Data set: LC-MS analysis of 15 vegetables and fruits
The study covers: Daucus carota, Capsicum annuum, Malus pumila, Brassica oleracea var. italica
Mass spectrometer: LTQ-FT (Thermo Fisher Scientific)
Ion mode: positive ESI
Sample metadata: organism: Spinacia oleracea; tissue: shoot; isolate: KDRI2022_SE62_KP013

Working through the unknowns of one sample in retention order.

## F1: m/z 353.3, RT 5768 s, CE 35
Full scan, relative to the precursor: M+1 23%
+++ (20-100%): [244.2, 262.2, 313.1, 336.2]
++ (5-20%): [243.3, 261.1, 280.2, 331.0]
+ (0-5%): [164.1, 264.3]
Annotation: Ion formula probably C21H37O4+. This spectrum alone may not be enough to confirm it.

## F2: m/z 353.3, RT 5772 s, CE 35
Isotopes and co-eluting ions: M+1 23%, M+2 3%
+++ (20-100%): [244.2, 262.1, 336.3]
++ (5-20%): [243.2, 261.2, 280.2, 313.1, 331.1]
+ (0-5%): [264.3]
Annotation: Ion formula probably C21H37O4+. This spectrum alone may not be enough to confirm it.

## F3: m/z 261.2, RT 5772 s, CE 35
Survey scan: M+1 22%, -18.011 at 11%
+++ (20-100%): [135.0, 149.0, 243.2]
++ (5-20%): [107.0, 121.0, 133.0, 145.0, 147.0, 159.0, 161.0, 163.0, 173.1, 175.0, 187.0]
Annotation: Ion formula probably C18H29O+. This spectrum alone may not be enough to confirm it.

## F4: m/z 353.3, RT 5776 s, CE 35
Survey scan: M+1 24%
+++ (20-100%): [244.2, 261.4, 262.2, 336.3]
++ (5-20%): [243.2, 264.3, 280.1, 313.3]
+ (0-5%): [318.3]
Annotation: Ion formula probably C21H37O4+. This spectrum alone may not be enough to confirm it.

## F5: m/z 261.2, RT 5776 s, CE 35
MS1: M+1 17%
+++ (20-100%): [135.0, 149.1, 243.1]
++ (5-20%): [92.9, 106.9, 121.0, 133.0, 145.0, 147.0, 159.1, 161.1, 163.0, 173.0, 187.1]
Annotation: Ion formula probably C18H29O+. This spectrum alone may not be enough to confirm it.

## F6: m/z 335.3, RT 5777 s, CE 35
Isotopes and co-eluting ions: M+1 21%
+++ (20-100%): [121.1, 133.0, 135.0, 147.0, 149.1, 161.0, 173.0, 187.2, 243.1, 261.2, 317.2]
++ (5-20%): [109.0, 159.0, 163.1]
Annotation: Ion formula probably C21H35O3+. This spectrum alone may not be enough to confirm it.

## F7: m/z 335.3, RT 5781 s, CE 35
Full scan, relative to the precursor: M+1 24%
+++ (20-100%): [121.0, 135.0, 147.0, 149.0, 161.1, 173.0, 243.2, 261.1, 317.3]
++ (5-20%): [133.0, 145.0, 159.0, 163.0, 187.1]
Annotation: Ion formula probably C21H35O3+. This spectrum alone may not be enough to confirm it.

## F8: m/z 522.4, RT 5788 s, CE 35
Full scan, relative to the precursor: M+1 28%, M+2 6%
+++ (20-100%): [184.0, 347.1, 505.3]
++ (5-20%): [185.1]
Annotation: Ion formula probably C26H53NO7P+. This spectrum alone may not be enough to confirm it.

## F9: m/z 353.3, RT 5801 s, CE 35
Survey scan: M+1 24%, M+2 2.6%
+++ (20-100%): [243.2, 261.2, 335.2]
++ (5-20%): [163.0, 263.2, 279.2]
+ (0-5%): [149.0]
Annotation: Ion formula probably C21H37O4+. This spectrum alone may not be enough to confirm it.

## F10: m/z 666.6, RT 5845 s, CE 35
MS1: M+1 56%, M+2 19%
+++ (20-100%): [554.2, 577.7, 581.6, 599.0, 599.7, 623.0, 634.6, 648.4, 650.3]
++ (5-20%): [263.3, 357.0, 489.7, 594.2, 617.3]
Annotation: Ion formula probably C41H80NO5+. This spectrum alone may not be enough to confirm it.

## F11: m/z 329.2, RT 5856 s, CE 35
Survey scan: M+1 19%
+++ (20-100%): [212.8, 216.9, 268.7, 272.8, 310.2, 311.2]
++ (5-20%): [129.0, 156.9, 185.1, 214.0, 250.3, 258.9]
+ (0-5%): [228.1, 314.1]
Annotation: Ion formula probably C16H25O7+. This spectrum alone may not be enough to confirm it.

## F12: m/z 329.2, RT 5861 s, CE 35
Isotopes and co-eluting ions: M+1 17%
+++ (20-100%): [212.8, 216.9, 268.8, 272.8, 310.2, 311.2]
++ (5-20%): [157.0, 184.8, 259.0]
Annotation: Ion formula probably C16H25O7+. This spectrum alone may not be enough to confirm it.

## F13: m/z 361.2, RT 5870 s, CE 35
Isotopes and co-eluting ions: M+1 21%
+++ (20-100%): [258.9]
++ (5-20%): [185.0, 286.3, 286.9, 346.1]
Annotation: Ion formula probably C18H33O7+. This spectrum alone may not be enough to confirm it.

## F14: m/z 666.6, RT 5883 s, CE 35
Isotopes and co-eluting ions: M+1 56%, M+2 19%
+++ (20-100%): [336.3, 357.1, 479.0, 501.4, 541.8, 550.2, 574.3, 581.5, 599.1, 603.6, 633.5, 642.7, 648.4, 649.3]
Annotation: Ion formula probably C41H80NO5+. This spectrum alone may not be enough to confirm it.

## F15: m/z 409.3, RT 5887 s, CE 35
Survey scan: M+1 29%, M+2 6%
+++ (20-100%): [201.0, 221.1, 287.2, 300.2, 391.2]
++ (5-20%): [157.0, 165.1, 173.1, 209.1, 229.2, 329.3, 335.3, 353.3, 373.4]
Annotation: Ion formula probably C27H37O3+. This spectrum alone may not be enough to confirm it.

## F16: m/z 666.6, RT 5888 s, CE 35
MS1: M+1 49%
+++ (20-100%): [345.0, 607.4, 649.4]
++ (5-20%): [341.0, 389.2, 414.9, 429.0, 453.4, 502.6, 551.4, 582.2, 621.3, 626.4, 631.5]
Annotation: Ion formula probably C41H80NO5+. This spectrum alone may not be enough to confirm it.

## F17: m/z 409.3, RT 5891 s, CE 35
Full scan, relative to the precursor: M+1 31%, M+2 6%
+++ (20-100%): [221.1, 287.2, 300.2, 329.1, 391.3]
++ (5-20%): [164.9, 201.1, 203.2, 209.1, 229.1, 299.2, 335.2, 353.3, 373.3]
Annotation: Ion formula probably C27H37O3+. This spectrum alone may not be enough to confirm it.

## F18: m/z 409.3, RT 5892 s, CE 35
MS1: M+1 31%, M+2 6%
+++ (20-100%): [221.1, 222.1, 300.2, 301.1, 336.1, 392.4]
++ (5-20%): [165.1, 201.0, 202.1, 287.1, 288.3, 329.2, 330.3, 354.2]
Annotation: Ion formula probably C27H37O3+. This spectrum alone may not be enough to confirm it.

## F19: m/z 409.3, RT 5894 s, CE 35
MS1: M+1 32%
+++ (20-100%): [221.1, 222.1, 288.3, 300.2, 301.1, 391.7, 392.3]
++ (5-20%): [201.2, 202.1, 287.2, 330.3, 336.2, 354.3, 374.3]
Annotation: Ion formula probably C27H37O3+. This spectrum alone may not be enough to confirm it.

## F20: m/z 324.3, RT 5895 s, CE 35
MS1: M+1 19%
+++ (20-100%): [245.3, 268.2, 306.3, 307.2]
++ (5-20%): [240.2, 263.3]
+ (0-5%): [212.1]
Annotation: Ion formula probably C20H38NO2+. This spectrum alone may not be enough to confirm it.

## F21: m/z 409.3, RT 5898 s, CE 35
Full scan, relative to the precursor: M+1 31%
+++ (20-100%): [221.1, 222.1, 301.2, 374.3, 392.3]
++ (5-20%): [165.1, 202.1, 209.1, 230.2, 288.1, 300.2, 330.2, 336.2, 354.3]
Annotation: Ion formula probably C27H37O3+. This spectrum alone may not be enough to confirm it.

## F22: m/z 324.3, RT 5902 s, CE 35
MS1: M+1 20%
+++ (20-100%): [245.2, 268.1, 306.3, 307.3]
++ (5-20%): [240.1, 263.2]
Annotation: Ion formula probably C20H38NO2+. This spectrum alone may not be enough to confirm it.

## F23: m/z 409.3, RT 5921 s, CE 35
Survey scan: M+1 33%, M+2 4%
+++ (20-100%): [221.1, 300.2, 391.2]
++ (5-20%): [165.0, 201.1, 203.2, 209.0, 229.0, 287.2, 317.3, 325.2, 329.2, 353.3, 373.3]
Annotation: Ion formula probably C27H37O3+. This spectrum alone may not be enough to confirm it.

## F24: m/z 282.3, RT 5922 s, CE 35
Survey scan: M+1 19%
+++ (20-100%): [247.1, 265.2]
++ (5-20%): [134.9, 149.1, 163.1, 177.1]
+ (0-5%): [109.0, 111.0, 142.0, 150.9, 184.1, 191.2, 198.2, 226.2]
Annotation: Ion formula probably C18H36NO+. This spectrum alone may not be enough to confirm it.

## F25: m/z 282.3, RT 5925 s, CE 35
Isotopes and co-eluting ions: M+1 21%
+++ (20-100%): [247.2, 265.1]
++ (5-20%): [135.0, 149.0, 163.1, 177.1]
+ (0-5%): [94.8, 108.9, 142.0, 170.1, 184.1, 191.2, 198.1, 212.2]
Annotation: Ion formula probably C18H36NO+. This spectrum alone may not be enough to confirm it.

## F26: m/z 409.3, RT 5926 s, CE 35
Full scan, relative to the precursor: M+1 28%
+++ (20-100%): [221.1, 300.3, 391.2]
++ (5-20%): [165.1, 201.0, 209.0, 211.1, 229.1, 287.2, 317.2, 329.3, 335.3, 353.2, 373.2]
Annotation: Ion formula probably C27H37O3+. This spectrum alone may not be enough to confirm it.

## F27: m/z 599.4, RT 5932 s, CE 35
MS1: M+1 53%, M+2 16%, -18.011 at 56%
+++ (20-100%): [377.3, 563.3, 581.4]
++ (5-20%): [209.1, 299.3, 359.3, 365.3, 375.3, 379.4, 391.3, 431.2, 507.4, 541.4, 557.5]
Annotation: Ion formula probably C40H55O4+. This spectrum alone may not be enough to confirm it.

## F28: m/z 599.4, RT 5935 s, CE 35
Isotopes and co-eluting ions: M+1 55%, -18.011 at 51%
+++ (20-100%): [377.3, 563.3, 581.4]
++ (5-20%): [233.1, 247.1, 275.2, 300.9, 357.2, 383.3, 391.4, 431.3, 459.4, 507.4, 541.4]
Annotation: Ion formula probably C40H55O4+. This spectrum alone may not be enough to confirm it.

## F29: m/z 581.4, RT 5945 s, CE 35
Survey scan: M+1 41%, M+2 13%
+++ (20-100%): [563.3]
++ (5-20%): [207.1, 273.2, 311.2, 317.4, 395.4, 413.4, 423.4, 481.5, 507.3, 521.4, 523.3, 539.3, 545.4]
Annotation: Ion formula probably C40H53O3+. This spectrum alone may not be enough to confirm it.
